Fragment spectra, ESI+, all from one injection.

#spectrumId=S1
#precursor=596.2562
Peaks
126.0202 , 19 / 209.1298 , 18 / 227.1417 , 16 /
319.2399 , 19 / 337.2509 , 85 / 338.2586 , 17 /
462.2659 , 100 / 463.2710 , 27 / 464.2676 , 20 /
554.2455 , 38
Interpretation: Tentatively 3-Sulfocholyltaurine, CC(CCC(=O)NCCS(=O)(=O)O)C1CCC2C3C(O)CC4CC(OS(=O)(=O)O)CCC4(C)C3CC(O)C12C or a related isomer (C26H45NO10S2, [M+H]+). Class: Steroids and steroid derivatives. Estimated probability 0.52. RT = 4.4 min.
Peaks: m/z 227.1417 C16H19O+; m/z 337.2509 C24H33O+; m/z 338.2586 C24H34O+•; m/z 554.2455 C24H44NO9S2+
Candidates for C26H45NO10S2 [M+H]+, with the chance of each: 3-Sulfocholyltaurine, CC(CCC(=O)NCCS(=O)(=O)O)C1CCC2C3C(O)CC4CC(OS(=O)(=O)O)CCC4(C)C3CC(O)C12C: 0.40; CC(CCC(=O)NCCS(=O)(=O)O)C1CCC2C3C(OS(=O)(=O)O)CC4CC(O)CCC4(C)C3CC(O)C12C: 0.13; CC(CCC(=O)NCCS(=O)(=O)O)C1CCC2C3C(OS(=O)(=O)O)C(O)C4CC(O)CCC4(C)C3CCC12C: 0.06; other: 0.41

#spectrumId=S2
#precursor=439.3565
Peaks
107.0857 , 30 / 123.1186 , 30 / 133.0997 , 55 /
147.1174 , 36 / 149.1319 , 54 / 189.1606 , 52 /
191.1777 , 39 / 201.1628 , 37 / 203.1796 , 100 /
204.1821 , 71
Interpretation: Ion formula C30H47O2+; adduct and structure open. Some main peaks are unassigned, so the spectrum may be mixed. RT = 5.3 min

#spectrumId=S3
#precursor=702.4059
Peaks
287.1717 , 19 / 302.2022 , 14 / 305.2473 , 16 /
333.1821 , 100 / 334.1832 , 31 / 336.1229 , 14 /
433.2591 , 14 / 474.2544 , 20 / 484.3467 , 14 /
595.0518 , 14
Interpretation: No annotation. RT = 6.0 min

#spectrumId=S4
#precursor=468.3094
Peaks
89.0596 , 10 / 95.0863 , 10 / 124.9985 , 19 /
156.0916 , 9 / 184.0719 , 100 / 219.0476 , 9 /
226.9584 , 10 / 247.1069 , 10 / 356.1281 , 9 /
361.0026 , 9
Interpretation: Best ion formula, uncertain: C22H47NO7P+. Estimated probability 0.81. RT = 6.1 min.
Peaks: m/z 89.0596 C4H9O2+; m/z 95.0863 C7H11+; m/z 184.0719 C9H12O4+•

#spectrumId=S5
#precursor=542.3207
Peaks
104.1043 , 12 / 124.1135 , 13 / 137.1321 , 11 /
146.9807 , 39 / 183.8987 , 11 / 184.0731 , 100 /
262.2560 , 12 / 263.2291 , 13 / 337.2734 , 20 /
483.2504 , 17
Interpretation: Best ion formula, uncertain: C26H50NNaO7P+. Class: Glycerophospholipids. Estimated probability 0.58. RT = 6.5 min.
Peaks: m/z 137.1321 C10H17+; m/z 483.2504 C23H41NaO7P+

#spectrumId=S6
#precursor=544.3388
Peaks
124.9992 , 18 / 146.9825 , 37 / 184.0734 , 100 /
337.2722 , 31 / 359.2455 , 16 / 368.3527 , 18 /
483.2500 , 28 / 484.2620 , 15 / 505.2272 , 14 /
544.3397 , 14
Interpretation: C28H51NO7P+; most likely C28H50NO7P as [M+H]+. No structure assigned. Estimated probability 0.81. RT = 6.6 min.
Peaks: m/z 124.9992 C2H6O4P+; m/z 184.0734 C5H15NO4P+; m/z 337.2722 C21H37O3+; m/z 359.2455 C22H33NO3+•; m/z 368.3527 C23H46NO2+

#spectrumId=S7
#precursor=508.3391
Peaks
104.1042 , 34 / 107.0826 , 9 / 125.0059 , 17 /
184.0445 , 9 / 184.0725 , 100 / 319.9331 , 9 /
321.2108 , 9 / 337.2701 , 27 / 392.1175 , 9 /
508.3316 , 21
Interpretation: Likely the lipid LPC 17:1 (C25H50NO7P, [M+H]+). Estimated probability 0.75. RT = 6.6 min.
Peaks: m/z 184.0725 C5H15NO4P+

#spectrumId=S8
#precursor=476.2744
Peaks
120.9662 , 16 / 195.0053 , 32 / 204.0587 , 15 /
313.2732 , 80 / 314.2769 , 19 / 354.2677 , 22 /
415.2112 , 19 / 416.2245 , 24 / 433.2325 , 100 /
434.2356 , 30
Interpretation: Tentatively the lipid LPE 16:0 (C21H44NO7P, [M+Na]+). Estimated probability 0.52. RT = 6.7 min.
Peaks: m/z 313.2732 C19H37O3+; m/z 433.2325 C19H39NaO7P+

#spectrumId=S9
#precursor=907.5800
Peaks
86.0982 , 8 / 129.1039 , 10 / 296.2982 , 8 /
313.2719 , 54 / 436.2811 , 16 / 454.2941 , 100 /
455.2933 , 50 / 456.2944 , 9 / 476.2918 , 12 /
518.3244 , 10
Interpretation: Best ion formula, uncertain: C42H89N2O14P2+. Estimated probability 0.70. RT = 6.8 min.
Peaks: m/z 313.2719 C19H37O3+; m/z 436.2811 C21H43NO6P+

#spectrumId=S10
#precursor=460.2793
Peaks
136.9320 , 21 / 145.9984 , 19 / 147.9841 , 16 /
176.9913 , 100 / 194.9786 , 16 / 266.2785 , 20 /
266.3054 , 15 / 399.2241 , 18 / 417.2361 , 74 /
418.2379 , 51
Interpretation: Tentatively the lipid LPE O-16:1 (C21H44NO6P, [M+Na]+). RT = 7.0 min

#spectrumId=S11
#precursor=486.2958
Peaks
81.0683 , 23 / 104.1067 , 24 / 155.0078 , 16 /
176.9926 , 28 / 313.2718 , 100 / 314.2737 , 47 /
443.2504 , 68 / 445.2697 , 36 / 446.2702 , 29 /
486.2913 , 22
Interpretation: Tentatively the lipid LPE O-18:2 (C23H46NO6P, [M+Na]+). A better scan would help confirm this. Estimated probability 0.53. RT = 7.1 min.
Peaks: m/z 104.1067 C5H14NO+; m/z 176.9926 C3H7NaO5P+; m/z 313.2718 C19H37O3+; m/z 486.2913 precursor

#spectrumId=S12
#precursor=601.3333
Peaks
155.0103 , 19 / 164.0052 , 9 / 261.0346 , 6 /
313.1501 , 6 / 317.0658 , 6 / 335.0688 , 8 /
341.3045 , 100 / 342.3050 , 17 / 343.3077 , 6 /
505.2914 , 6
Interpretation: Likely the lipid LPI 18:0 (C27H53O12P, [M+H]+). Estimated probability 0.75. RT = 7.3 min.
Peaks: m/z 155.0103 C3H8O5P+; m/z 313.1501 C12H25O9+; m/z 341.3045 C21H41O3+; m/z 505.2914 C25H46O8P+

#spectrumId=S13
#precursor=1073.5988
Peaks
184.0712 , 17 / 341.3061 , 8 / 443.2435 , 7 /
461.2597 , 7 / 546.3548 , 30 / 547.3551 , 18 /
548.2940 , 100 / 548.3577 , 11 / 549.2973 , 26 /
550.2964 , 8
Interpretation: Ion formula C48H96N2NaO18P2+; adduct and structure open. Another ion of the same compound would help confirm this. Some main peaks are unassigned, so the spectrum may be mixed. RT = 7.4 min

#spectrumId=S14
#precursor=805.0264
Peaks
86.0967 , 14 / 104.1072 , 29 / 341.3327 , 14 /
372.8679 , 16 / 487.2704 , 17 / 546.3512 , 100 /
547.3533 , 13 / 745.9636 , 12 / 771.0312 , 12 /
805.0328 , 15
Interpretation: Small ions: 104.1072 C5H14NO+, 86.0967 C5H12N+. Possible markers: 104.1072 (choline). RT = 7.5 min

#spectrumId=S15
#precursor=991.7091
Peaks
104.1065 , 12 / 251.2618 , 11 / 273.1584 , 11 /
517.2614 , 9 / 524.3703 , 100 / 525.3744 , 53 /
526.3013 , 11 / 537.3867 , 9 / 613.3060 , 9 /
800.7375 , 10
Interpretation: Small ions: 104.1065 C5H14NO+. RT = 7.5 min

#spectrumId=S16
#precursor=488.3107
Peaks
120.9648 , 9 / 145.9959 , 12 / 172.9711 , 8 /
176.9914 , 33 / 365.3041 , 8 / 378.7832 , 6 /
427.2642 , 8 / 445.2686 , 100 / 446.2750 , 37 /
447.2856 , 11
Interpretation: Tentatively the lipid LPE O-18:1 (C23H48NO6P, [M+Na]+). Estimated probability 0.58. RT = 7.6 min.
Peaks: m/z 176.9914 C3H7NaO5P+; m/z 365.3041 C21H42NaO3+; m/z 445.2686 C21H43NaO6P+

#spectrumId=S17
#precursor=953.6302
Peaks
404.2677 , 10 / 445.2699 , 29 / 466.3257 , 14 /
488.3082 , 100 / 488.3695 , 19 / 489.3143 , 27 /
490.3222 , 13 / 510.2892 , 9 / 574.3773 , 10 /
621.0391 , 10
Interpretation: Best ion formula, uncertain: C46H96N2NaO12P2+. Another ion of the same compound would help confirm this. Estimated probability 0.87. RT = 7.6 min

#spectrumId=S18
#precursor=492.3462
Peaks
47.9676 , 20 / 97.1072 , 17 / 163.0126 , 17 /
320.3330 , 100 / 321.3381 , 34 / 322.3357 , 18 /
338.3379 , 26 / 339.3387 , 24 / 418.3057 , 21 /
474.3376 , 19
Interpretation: Best ion formula, uncertain: C25H51NO6P+. A better scan would help confirm this. RT = 7.7 min

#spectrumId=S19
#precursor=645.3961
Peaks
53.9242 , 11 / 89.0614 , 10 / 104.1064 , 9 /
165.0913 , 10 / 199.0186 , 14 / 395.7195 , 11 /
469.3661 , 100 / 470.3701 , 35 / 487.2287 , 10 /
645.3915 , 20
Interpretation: Best ion formula, uncertain: C35H58NaO9+. Estimated probability 0.82. RT = 7.8 min.
Peaks: m/z 165.0913 C10H13O2+; m/z 469.3661 C29H50NaO3+; m/z 487.2287 C25H36NaO8+; m/z 645.3915 precursor

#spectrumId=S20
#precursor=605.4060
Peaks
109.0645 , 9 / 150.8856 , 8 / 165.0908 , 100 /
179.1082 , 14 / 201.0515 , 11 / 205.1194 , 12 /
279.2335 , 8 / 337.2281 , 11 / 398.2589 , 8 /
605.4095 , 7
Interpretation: Best ion formula, uncertain: C35H57O8+. A better scan would help confirm this. Estimated probability 0.86. RT = 7.8 min.
Peaks: m/z 109.0645 C7H9O+; m/z 165.0908 C10H13O2+; m/z 279.2335 C18H31O2+; m/z 605.4095 precursor

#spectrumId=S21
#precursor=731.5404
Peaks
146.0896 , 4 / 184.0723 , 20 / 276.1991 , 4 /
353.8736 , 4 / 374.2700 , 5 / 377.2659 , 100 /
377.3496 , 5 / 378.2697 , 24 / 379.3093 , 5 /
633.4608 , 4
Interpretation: Ion formula C42H76NaO8+; adduct and structure open. A better scan would help confirm this. Estimated probability 0.91. RT = 8.1 min.
Peaks: m/z 184.0723 C9H12O4+•; m/z 377.2659 C21H38NaO4+

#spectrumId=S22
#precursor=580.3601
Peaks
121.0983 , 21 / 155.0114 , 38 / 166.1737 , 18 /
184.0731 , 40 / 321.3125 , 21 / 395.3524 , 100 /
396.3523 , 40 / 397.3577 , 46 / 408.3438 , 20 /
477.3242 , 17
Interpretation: Tentatively the lipid LPS 22:1 (C28H54NO9P, [M+H]+). RT = 8.2 min

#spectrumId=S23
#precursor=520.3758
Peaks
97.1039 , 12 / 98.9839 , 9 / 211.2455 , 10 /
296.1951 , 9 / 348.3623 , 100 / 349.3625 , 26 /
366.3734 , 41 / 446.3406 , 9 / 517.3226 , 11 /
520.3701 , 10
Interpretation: Tentatively the lipid LPE O-22:2 (C27H54NO6P, [M+H]+). A better scan would help confirm this. Estimated probability 0.68. RT = 8.4 min.
Peaks: m/z 98.9839 H4O4P+; m/z 348.3623 C24H46N+; m/z 366.3734 C24H48NO+; m/z 446.3406 C24H49NO4P+; m/z 520.3701 precursor

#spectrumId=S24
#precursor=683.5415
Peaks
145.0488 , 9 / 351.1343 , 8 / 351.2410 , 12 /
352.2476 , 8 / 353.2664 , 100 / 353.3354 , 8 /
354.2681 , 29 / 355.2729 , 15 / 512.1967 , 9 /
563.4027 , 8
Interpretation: Best ion formula, uncertain: C38H76NaO8+. A better scan would help confirm this. Estimated probability 0.80. RT = 8.5 min.
Peaks: m/z 145.0488 C6H9O4+

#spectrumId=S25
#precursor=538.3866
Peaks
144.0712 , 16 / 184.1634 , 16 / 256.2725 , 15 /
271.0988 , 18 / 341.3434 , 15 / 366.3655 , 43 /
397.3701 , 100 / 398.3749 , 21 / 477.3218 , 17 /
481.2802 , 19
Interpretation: Best ion formula, uncertain: C27H57NO7P+. RT = 8.9 min

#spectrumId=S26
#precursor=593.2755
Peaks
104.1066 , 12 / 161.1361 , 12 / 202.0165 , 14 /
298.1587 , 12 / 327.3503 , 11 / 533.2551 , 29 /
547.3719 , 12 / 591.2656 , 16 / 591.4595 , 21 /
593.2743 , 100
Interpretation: Losses from the precursor: C2H4O2 to 533.2551. Small ions: 104.1066 C5H14NO+. Possible markers: 104.1066 (choline). RT = 8.9 min

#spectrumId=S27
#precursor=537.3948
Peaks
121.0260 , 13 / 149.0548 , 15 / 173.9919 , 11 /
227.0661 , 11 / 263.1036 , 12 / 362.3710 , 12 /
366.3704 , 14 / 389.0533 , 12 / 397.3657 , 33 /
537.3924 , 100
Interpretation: Best ion formula, uncertain: C35H53O4+. A better scan would help confirm this. RT = 9.0 min

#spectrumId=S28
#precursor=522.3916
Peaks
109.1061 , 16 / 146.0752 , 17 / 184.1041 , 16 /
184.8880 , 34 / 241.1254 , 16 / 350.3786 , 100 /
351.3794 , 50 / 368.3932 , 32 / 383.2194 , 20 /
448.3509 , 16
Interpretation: Best ion formula, uncertain: C27H57NO6P+. Some main peaks are unassigned, so the spectrum may be mixed. RT = 9.2 min

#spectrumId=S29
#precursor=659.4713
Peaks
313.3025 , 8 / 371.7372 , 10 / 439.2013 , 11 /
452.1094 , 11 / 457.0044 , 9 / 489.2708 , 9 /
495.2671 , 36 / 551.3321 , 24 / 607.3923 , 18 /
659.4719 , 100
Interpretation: Best ion formula, uncertain: C34H68NaO10+. Another ion of the same compound would help confirm this. Some main peaks are unassigned, so the spectrum may be mixed. RT = 9.6 min

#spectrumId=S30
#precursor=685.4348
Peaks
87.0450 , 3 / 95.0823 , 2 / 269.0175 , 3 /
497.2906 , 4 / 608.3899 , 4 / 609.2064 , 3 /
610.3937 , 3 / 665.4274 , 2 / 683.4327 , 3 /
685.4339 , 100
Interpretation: Ion formula C42H63NaO4P+; adduct and structure open. Another ion of the same compound would help confirm this. RT = 9.6 min

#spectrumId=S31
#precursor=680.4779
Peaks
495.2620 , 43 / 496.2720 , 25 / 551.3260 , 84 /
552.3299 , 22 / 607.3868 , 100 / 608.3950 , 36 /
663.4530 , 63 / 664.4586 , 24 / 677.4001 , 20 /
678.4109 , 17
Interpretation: Best ion formula, uncertain: C42H67NO4P+. A better scan would help confirm this. Estimated probability 0.84. RT = 9.7 min.
Peaks: m/z 496.2720 C30H41O4P+•; m/z 551.3260 C34H48O4P+; m/z 608.3950 C38H57O4P+•; m/z 663.4530 C42H64O4P+

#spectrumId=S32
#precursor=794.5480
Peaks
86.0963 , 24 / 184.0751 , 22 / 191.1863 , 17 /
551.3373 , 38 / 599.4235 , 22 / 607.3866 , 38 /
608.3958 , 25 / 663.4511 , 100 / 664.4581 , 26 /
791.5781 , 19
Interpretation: Small ions: 86.0963 C5H12N+. RT = 9.8 min

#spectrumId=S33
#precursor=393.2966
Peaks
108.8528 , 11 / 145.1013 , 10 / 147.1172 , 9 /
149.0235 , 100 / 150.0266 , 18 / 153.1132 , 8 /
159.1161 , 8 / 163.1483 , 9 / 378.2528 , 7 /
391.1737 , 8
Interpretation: Ion formula C22H42NaO4+; adduct and structure open. A better scan would help confirm this. RT = 9.9 min

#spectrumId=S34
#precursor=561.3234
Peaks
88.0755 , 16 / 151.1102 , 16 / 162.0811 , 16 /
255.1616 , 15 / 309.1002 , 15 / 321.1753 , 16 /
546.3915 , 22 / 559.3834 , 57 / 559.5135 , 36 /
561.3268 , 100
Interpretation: Small ions: 88.0755 C4H10NO+. RT = 10.4 min

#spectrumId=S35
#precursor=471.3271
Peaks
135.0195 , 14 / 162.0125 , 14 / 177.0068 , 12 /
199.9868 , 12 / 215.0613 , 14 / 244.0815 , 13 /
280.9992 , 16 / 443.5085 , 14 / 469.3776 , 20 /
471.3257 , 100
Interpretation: Unknown. RT = 12.6 min

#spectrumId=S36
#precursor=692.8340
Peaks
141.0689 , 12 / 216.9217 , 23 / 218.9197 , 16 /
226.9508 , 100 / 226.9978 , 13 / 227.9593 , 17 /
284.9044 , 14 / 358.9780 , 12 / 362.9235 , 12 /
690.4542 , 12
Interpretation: Reads as inorganic or metal-containing ion. Estimated probability 0.65. RT = 13.2 min

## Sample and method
Species: Mus musculus
MS platform: maXis
Preparation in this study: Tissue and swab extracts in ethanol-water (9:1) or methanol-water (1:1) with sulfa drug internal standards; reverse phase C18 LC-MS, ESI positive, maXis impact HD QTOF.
Extract: methanol-water (1:1)
Genotype: germ free
Health: healthy
Sex: female
Method: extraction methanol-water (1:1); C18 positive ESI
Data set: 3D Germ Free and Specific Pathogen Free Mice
